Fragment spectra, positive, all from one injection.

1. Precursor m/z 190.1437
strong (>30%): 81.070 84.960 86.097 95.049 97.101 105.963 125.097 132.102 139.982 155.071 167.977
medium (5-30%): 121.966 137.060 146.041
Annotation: Best ion formula, uncertain: C9H20NO3+. Elutes at 0.7 min.

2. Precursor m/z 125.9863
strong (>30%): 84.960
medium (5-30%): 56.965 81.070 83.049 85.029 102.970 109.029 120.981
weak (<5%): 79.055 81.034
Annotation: Probably not a sample metabolite as such: calcium adduct ion, CaC3H4NO2+. Estimated probability 0.65. Elutes at 0.6 min.

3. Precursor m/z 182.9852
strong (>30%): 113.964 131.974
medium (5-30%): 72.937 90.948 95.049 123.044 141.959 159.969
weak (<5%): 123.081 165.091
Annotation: Probably not a sample metabolite as such: iron adduct ion, FeC5H7N2O2+. Estimated probability 0.93. Elutes at 0.6 min.

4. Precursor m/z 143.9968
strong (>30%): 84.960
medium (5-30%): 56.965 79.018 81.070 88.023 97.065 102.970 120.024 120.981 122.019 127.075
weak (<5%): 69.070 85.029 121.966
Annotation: Reads as inorganic or metal-containing ion. Estimated probability 0.80. Elutes at 0.7 min.

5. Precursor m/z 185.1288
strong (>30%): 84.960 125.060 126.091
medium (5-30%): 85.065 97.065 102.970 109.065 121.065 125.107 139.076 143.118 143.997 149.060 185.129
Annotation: Neutral losses: C2H2O to 143.118. Fragments: 143.118 C7H15N2O+, 139.076 C8H11O2+, 126.091 C7H12NO+, 125.060 C7H9O2+, 121.065 C8H9O+, 109.065 C7H9O+. Ion C9H17N2O2+, likely [M+H]+ of C9H16N2O2; structure open. Estimated probability 0.73. Elutes at 0.7 min.
Structure candidates for C9H16N2O2 [M+H]+, most likely first: N-[3-(2-oxopyrrolidin-1-yl)propyl]acetamide, CC(=O)NCCCN1CCCC1=O, p=32% | something else, p=68%

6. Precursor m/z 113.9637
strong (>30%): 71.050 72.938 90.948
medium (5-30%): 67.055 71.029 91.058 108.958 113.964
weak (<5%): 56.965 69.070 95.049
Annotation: Probably not a sample metabolite as such: iron adduct ion, FeC2H4NO+. Estimated probability 0.97. Elutes at 0.6 min.

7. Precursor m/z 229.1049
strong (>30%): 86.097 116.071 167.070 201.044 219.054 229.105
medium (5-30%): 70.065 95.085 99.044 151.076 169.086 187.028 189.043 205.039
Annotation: Low-mass fragments fit 95.085 C7H11+, 86.097 C5H12N+, 70.065 C4H8N+. Commonly read as 86.097 (leucine or isoleucine immonium), 70.065 (proline immonium), though other structures fit. Elutes at 0.7 min.

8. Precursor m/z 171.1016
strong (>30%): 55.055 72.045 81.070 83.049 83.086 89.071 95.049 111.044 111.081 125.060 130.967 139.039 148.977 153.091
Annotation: Neutral losses: H2O to 153.091, C2H6O to 125.060, C2H4O2 to 111.081. Assigned ions: 153.091 C9H13O2+, 111.081 C7H11O+, 95.049 C6H7O+. Ion C9H15O3+, likely [M+H]+ of C9H14O3; structure open. Estimated probability 0.97. Elutes at 0.6 min.

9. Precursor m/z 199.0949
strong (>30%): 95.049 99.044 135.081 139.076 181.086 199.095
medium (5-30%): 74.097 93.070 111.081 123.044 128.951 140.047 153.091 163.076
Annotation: Low-mass fragments fit 135.081 C9H11O+, 111.081 C7H11O+, 99.044 C5H7O2+, 95.049 C6H7O+, 93.070 C7H9+. Elutes at 0.7 min.

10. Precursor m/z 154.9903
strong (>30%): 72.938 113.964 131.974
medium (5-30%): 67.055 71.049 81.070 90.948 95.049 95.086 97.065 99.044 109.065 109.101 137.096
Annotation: Probably not a sample metabolite as such: iron adduct ion, FeC4H7N2O+. Estimated probability 0.96. Elutes at 0.6 min.

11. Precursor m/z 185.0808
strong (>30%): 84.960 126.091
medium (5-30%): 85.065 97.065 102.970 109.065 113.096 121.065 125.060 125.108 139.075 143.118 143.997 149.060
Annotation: Neutral losses: 2 H2O to 149.060, CH2O2 to 139.075, C2H4O2 to 125.060, CH2O2 + H2O to 121.065. Composition C9H13O4+; not identified further. Some main peaks are unassigned, so the spectrum may be mixed. Elutes at 0.7 min.

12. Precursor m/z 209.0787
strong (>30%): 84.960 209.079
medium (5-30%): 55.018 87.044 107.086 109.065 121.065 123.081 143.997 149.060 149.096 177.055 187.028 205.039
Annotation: Composition C9H14NaO4+; not identified further. Another ion of the same compound would help confirm this. Elutes at 0.7 min.

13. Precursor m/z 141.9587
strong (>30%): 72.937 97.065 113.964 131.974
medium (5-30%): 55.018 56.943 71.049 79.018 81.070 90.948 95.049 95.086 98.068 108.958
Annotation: Probably not a sample metabolite as such: iron adduct ion, FeC3H4NO2+. Estimated probability 0.97. Elutes at 0.6 min.

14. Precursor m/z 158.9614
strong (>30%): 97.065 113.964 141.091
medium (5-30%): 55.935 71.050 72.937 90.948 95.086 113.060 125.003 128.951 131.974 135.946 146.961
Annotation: Reads as inorganic or metal-containing ion. Estimated probability 0.80. Elutes at 0.6 min.

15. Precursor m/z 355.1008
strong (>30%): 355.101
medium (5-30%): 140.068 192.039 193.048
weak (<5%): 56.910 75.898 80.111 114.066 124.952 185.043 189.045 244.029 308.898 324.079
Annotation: Neutral losses: C6H10O5 to 193.048. Composition C14H20NaO9+; not identified further. This scan alone may not settle the call. Elutes at 0.7 min.

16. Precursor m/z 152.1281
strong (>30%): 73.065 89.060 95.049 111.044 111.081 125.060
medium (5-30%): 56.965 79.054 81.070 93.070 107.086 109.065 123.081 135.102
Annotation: Neutral losses: NH3 to 135.102. Fragments: 135.102 C6H15O3+, 89.060 C4H9O2+, 81.070 C6H9+, 73.065 C4H9O+. Composition C6H18NO3+; not identified further. Some main peaks are unassigned, so the spectrum may be mixed. Elutes at 0.8 min.

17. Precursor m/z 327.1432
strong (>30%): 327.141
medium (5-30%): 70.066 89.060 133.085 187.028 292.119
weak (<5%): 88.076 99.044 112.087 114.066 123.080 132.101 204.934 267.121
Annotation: Low-mass fragments fit 114.066 C4H8N3O+, 112.087 C5H10N3+, 89.060 C4H9O2+, 88.076 C4H10NO+, 70.066 C4H8N+. Commonly read as 89.060 (polyethylene glycol unit), 70.066 (proline immonium), though other structures fit. Elutes at 0.6 min.

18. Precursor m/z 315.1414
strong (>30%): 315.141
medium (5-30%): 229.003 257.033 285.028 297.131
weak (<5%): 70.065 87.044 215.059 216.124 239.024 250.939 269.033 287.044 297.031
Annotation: Neutral losses: H2O to 297.131. Low-mass fragments fit 87.044 C4H7O2+, 70.065 C4H8N+. Commonly read as 70.065 (proline immonium), though other structures fit. Elutes at 0.7 min.

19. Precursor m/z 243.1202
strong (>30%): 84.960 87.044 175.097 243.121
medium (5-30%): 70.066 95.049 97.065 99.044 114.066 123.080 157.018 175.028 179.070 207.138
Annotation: Low-mass fragments fit 114.066 C4H8N3O+, 87.044 C4H7O2+, 70.066 C4H8N+. Commonly read as 70.066 (proline immonium), though other structures fit. Elutes at 0.6 min.

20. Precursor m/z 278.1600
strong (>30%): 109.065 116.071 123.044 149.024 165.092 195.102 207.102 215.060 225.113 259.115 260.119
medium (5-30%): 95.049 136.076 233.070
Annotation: Fragment formulas: 225.113 C12H17O4+, 207.102 C12H15O3+, 195.102 C11H15O3+, 149.024 C8H5O3+, 123.044 C7H7O2+, 109.065 C7H9O+. Best ion formula, uncertain: C12H24NO6+. Estimated probability 0.81. Elutes at 0.7 min.

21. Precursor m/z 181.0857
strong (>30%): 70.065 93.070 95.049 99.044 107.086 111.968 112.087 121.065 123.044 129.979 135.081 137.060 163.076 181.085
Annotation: Neutral losses: H2O to 163.076, CH2O2 to 135.081, C2H4O2 to 121.065, C2H2O3 to 107.086. Low-mass fragments fit 135.081 C9H11O+, 121.065 C8H9O+, 112.087 C5H10N3+, 99.044 C5H7O2+, 70.065 C4H8N+. Commonly read as 70.065 (proline immonium), though other structures fit. Elutes at 0.6 min.

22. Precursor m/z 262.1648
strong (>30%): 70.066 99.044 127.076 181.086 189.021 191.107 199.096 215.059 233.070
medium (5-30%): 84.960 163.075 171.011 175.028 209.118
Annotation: Main product ions: 199.096 C10H15O4+, 191.107 C12H15O2+, 181.086 C10H13O3+, 163.075 C10H11O2+, 127.076 C7H11O2+, 99.044 C5H7O2+. Best ion formula, uncertain: C12H24NO5+. Estimated probability 0.73. Elutes at 0.6 min.

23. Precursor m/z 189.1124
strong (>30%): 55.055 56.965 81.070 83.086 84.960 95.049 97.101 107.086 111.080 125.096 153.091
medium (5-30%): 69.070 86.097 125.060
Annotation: Neutral losses: 2 H2O to 153.091. Low-mass fragments fit 111.080 C7H11O+, 97.101 C7H13+, 83.086 C6H11+, 81.070 C6H9+, 55.055 C4H7+. Elutes at 0.8 min.

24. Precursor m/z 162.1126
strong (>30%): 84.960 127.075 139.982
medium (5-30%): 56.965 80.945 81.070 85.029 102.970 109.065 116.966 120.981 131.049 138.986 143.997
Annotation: Neutral losses: H2O + NH3 to 127.075. Fragments: 127.075 C7H11O2+, 85.029 C4H5O2+, 81.070 C6H9+. Ion C7H16NO3+, likely [M+NH4]+ of C7H12O3; structure open. Some main peaks are unassigned, so the spectrum may be mixed. Elutes at 0.6 min.

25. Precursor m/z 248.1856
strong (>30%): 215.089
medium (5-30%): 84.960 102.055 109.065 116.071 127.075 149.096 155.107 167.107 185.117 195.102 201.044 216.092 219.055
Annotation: Ion C12H26NO4+, likely [M+NH4]+ of C12H22O4; structure open. Elutes at 0.6 min.

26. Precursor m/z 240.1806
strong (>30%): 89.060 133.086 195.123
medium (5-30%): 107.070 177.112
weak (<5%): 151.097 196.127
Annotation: Neutral losses: C2H7N to 195.123. Likely 3,6,9,12-Tetraoxatetradecan-1-ol, CCOCCOCCOCCOCCO (C10H22O5, [M+NH4]+). Class: Organooxygen compounds. Estimated probability 0.73. Elutes at 0.6 min.
Structure candidates for C10H22O5 [M+NH4]+, most likely first: 3,6,9,12-Tetraoxatetradecan-1-ol, CCOCCOCCOCCOCCO, p=73% | something else, p=27%

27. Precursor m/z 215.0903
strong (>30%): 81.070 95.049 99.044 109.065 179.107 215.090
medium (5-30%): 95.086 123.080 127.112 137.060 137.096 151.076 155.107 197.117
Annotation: Low-mass fragments fit 155.107 C9H15O2+, 109.065 C7H9O+, 99.044 C5H7O2+, 95.049 C6H7O+, 81.070 C6H9+. Elutes at 0.7 min.

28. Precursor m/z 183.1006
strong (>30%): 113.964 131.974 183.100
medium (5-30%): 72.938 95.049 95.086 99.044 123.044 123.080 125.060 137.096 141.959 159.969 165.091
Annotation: Neutral losses: H2O to 165.091. Composition C10H15O3+; not identified further. This scan alone may not settle the call. Some main peaks are unassigned, so the spectrum may be mixed. Elutes at 0.8 min.

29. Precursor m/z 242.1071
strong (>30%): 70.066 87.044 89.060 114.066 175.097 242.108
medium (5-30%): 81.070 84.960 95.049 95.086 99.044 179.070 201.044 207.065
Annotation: Low-mass fragments fit 114.066 C4H8N3O+, 95.049 C6H7O+, 89.060 C4H9O2+, 81.070 C6H9+, 70.066 C4H8N+. Commonly read as 89.060 (polyethylene glycol unit), 70.066 (proline immonium), though other structures fit. Elutes at 0.8 min.

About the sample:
Species: Homo sapiens
MS platform: Q Exactive
Study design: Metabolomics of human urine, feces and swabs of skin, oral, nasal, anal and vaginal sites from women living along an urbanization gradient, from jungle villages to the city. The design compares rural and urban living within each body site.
Sample: material: vagina; clinical group: healthy; extract: ethanol-water (9:1); method: C18 positive ESI, Q Exactive
Data set: Amerindians UrbanizationGradient
Tags: feces, urine, skin, urban
